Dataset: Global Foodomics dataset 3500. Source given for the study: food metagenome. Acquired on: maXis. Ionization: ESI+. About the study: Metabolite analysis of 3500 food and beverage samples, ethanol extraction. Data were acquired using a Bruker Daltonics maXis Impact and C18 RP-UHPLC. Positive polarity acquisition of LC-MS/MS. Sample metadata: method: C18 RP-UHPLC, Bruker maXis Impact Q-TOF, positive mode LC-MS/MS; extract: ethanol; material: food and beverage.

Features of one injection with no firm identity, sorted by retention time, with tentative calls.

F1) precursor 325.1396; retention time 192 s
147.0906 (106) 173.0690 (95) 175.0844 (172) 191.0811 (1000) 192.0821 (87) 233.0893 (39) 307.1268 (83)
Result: Likely Quinoxalinedione + 2Methyl +, Cc1cc2[nH]c(=O)c(=O)n(CC(O)C(O)C(O)CO)c2cc1C (C15H20N2O6, [M+H]+). Confidence 0.79.
Candidates for C15H20N2O6 [M+H]+, with the chance of each: Quinoxalinedione + 2Methyl +, Cc1cc2[nH]c(=O)c(=O)n(CC(O)C(O)C(O)CO)c2cc1C, p=0.79 | Cc1cc2[nH]c(=O)c(=O)[nH]c2c(CC(O)C(O)C(O)CO)c1C, p=0.05 | none of these, p=0.16
Annotated peaks: 307.1268 C15H19N2O5+ | 191.0811 C10H11N2O2+ (*n1c(=O)c(=O)[nH]c2cc(C)c(C)cc21) | 147.0906 C9H11N2+

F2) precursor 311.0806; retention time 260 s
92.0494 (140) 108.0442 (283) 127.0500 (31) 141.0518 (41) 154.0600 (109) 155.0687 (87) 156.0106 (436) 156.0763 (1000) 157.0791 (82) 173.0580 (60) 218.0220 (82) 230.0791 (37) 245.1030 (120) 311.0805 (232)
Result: Likely Sulfadimethoxine, COc1cc(NS(=O)(=O)c2ccc(N)cc2)nc(OC)n1 (C12H14N4O4S, [M+H]+). Confidence 0.79.
Candidates for C12H14N4O4S [M+H]+, with the chance of each: Sulfadimethoxine, COc1cc(NS(=O)(=O)c2ccc(N)cc2)nc(OC)n1, p=0.79 | sulphamoprine, COc1cc(OC)nc(NS(=O)(=O)c2ccc(N)cc2)n1, p=0.09 | Sulfadoxine, COc1ncnc(NS(=O)(=O)c2ccc(N)cc2)c1OC, p=0.05 | none of these, p=0.07
Annotated peaks: 311.0805 precursor | 245.1030 C12H13N4O2+ | 218.0220 C6H8N3O4S+ (*S(=O)(=O)Nc1cc(OC)nc(OC)n1) | 156.0763 C6H10N3O2+ (*Nc1cc(OC)nc(OC)n1) | 156.0106 C6H6NO2S+ (*S(=O)(=O)c1ccc(N)cc1) | 154.0600 C6H8N3O2+ (*Nc1cc(OC)nc(OC)n1) | 108.0442 C6H6NO+ | 92.0494 C6H6N+ (*c1ccc(N)cc1)

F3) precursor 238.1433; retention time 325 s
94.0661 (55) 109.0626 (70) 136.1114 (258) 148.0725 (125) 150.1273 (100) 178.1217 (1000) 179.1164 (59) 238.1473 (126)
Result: C13H20NO3+; most likely C13H19NO3 as [M+H]+. No structure assigned. Confidence 0.86.
Annotated peaks: 178.1217 C11H16NO+ | 150.1273 C10H16N+ | 136.1114 C9H14N+

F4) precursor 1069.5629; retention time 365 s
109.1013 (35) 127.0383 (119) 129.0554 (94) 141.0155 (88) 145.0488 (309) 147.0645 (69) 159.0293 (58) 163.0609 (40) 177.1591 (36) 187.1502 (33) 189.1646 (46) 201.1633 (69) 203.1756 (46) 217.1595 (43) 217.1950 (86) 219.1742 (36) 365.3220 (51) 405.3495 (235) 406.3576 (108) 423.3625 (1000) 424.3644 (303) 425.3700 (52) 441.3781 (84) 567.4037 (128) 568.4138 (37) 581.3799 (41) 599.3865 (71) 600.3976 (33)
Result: [M+H]+ of C54H84O21; probably Soyasaponin bg, CC1=C(O)C(=O)CC(OC2CC(C)(C)CC3C4=CCC5C6(C)CCC(OC7OC(C(=O)O)C(O)C(O)C7OC7OC(CO)C(O)C(O)C7OC7OC(C)C(O)C(O)C7O)C(C)(CO)C6CCC5(C)C4(C)CCC23C)O1 or a near isomer. Confidence 0.71.
Candidates for C54H84O21 [M+H]+, with the chance of each: Soyasaponin bg, CC1=C(O)C(=O)CC(OC2CC(C)(C)CC3C4=CCC5C6(C)CCC(OC7OC(C(=O)O)C(O)C(O)C7OC7OC(CO)C(O)C(O)C7OC7OC(C)C(O)C(O)C7O)C(C)(CO)C6CCC5(C)C4(C)CCC23C)O1, p=0.71 | none of these, p=0.29
Annotated peaks: 423.3625 C30H47O+ | 406.3576 C30H46+• | 405.3495 C30H45+ | 217.1950 C16H25+ | 201.1633 C15H21+ | 159.0293 C6H7O5+ | 147.0645 C6H11O4+ | 145.0488 C6H9O4+ | 127.0383 C6H7O3+

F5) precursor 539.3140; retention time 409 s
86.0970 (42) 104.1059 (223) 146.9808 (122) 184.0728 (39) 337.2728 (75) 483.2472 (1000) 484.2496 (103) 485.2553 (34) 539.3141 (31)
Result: Ion formula probably C26H46N2NaO8+. What was isolated is the M+2 isotope of that ion.

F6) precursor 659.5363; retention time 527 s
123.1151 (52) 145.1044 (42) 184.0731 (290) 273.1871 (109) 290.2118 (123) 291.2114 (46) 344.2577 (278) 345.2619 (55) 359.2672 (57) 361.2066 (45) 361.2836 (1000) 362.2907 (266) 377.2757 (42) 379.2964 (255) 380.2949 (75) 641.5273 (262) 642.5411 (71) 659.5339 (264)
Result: Ranked ion formulas (unconfirmed): C37H75N2O5S+ (85% of fragment height).

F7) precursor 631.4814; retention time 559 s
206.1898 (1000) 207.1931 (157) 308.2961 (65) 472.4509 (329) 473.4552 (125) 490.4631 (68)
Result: Probably PE-Cer 32:2;O2, C34H67N2O6P, as [M+H]+. Confidence 0.82.
Annotated peaks: 490.4631 C32H60NO2+ | 472.4509 C32H58NO+ | 206.1898 C14H24N+

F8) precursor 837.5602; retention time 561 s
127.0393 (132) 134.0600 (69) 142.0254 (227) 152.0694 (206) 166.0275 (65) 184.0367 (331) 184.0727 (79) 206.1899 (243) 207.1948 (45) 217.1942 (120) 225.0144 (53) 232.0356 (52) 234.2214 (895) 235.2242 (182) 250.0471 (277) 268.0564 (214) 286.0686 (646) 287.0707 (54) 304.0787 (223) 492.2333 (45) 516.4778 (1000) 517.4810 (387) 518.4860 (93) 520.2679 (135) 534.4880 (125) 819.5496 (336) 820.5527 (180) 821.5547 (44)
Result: Losses from the precursor: H2O to 819.5496. By mass alone: 127.0393 C6H7O3+.

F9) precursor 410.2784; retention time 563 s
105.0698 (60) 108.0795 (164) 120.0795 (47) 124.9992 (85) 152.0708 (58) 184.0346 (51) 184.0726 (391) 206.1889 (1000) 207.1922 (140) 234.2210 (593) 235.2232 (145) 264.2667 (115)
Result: By mass alone: 152.0708 C8H10NO2+, 105.0698 C8H9+.

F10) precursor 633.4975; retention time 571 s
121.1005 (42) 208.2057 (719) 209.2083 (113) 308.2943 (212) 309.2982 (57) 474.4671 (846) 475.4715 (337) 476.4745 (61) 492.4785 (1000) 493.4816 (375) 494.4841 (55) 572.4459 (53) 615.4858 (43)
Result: Probably PE-Cer 32:1;O2, C34H69N2O6P, as [M+H]+. Confidence 0.72.
Annotated peaks: 615.4858 C34H68N2O5P+ | 492.4785 C32H62NO2+ | 474.4671 C32H60NO+ | 308.2943 C20H38NO+ | 208.2057 C14H26N+ | 121.1005 C9H13+

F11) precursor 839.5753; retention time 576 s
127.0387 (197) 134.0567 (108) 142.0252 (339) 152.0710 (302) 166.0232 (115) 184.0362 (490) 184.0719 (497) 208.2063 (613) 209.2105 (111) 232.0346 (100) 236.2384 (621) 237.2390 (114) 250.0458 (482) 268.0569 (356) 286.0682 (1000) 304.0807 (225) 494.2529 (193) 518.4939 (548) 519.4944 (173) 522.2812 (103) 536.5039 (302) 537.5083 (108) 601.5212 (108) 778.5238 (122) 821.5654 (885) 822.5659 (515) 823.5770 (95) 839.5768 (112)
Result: Losses from the precursor: H2O to 821.5654. By mass alone: 166.0232 C6H4N3O3+, 152.0710 C8H10NO2+.

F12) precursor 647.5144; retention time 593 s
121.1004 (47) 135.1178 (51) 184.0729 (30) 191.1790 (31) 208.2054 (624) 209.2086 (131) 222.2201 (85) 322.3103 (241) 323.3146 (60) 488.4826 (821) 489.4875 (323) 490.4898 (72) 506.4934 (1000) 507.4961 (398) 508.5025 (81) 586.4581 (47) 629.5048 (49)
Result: A weak lead: PE-Cer 33:1;O2, C35H71N2O6P, [M+H]+. Confidence 0.65.
Annotated peaks: 586.4581 C33H65NO5P+ | 506.4934 C33H64NO2+ | 488.4826 C33H62NO+ | 322.3103 C21H40NO+ | 222.2201 C15H28N+ | 208.2054 C14H26N+ | 121.1004 C9H13+

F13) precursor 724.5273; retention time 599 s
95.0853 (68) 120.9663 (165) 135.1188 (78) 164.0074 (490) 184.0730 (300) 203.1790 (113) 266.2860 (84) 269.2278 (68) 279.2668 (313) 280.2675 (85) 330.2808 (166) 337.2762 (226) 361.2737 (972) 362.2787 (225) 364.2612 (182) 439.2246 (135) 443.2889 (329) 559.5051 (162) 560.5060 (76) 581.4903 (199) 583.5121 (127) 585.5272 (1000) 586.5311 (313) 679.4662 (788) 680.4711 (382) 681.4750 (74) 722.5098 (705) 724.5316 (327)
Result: Composition C41H75NO7P+; not identified further. Confidence 0.92.
Annotated peaks: 724.5316 precursor | 679.4662 C39H68O7P+ | 559.5051 C37H67O3+ | 443.2889 C24H44O5P+ | 439.2246 C23H36O6P+ | 361.2737 C23H37O3+ | 337.2762 C24H35N+• | 279.2668 C19H35O+ | 203.1790 C15H23+ | 184.0730 C5H15NO4P+ | 95.0853 C7H11+

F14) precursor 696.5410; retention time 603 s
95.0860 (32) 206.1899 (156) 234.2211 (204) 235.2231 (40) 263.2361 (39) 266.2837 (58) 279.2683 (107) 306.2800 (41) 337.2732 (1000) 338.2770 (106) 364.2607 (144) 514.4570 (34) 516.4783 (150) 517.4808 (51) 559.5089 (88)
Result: C40H74NO8+; most likely C40H73NO8 as [M+H]+. No structure assigned. Confidence 0.83.
Annotated peaks: 559.5089 C37H67O3+ | 516.4783 C34H62NO2+ | 364.2607 C25H34NO+ | 337.2732 C21H37O3+ | 306.2800 C20H36NO+ | 279.2683 C19H35O+ | 266.2837 C18H36N+ | 234.2211 C16H28N+ | 206.1899 C14H24N+

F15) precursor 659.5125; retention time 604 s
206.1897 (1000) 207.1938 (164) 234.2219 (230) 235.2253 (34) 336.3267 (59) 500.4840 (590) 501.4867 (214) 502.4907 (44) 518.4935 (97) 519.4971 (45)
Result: Probably PE-Cer 34:2;O2, C36H71N2O6P, as [M+H]+. Confidence 0.78.
Annotated peaks: 518.4935 C34H64NO2+ | 500.4840 C34H62NO+ | 336.3267 C22H42NO+ | 234.2219 C16H28N+ | 206.1897 C14H24N+
